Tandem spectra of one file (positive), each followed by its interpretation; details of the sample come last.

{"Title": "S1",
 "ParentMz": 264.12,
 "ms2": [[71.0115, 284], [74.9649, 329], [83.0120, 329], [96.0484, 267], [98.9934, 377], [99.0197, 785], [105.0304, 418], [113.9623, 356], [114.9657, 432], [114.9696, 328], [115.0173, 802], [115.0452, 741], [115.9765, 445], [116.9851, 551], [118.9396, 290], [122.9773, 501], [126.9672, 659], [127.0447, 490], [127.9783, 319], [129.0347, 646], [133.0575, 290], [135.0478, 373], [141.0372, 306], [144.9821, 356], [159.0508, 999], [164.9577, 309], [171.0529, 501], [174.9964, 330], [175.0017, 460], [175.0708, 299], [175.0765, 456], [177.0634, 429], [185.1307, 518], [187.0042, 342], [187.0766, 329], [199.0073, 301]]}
No confident match or formula. Eluted at 97 s. CE 15.

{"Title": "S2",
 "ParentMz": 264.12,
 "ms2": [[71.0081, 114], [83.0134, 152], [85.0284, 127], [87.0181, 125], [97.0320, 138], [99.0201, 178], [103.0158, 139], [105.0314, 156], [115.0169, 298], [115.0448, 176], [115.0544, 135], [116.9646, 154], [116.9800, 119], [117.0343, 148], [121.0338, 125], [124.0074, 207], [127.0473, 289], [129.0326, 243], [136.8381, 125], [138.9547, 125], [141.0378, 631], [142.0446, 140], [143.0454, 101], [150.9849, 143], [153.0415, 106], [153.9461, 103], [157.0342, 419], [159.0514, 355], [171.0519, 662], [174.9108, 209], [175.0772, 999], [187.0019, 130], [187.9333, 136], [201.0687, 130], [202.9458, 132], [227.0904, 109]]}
Unknown. Eluted at 183 s. CE 15.

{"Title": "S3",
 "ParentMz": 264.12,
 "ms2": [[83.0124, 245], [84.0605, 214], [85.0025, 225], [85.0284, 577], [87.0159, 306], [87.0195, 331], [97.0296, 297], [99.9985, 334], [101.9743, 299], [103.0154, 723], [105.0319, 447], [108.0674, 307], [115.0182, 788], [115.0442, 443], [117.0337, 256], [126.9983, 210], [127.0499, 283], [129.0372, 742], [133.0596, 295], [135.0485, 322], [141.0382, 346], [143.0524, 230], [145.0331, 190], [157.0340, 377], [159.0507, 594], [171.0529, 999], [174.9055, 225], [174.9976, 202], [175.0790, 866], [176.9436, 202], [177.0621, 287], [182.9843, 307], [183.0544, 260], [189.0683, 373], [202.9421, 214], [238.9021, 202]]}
Unknown. Eluted at 244 s. CE 15.

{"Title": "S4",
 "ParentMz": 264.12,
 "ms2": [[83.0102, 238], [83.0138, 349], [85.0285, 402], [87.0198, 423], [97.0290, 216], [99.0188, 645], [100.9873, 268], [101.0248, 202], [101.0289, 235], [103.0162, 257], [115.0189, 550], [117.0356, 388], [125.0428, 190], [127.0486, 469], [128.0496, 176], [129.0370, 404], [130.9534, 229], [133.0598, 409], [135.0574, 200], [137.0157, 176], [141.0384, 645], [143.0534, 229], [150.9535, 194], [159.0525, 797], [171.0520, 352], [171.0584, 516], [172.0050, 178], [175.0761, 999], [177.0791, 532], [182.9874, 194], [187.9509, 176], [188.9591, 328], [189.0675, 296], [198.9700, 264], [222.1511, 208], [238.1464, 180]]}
No annotation. Eluted at 328 s. CE 15.

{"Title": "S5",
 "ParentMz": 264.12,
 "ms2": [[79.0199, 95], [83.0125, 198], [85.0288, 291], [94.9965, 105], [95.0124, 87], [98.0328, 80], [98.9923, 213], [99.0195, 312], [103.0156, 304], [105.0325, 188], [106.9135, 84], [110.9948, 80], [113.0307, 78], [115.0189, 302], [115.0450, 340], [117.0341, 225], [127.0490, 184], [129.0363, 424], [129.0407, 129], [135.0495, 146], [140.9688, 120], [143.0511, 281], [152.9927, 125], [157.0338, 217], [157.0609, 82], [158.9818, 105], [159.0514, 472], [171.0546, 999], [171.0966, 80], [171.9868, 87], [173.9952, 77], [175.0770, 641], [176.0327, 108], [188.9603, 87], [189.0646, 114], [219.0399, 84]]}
Not annotated. Eluted at 382 s. CE 15.

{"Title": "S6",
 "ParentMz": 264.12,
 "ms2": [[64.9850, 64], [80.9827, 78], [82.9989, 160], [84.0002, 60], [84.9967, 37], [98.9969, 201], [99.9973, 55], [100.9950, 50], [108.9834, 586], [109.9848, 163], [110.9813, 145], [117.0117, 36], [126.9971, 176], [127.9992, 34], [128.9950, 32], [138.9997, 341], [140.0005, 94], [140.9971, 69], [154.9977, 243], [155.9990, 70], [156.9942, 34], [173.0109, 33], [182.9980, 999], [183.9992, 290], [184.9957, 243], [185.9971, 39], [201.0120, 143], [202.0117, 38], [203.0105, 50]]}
Likely inorganic or metal-containing ion. A better scan would help confirm this. Eluted at 875 s. CE 15.

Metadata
MS platform: Waters SYNAPT G2-S
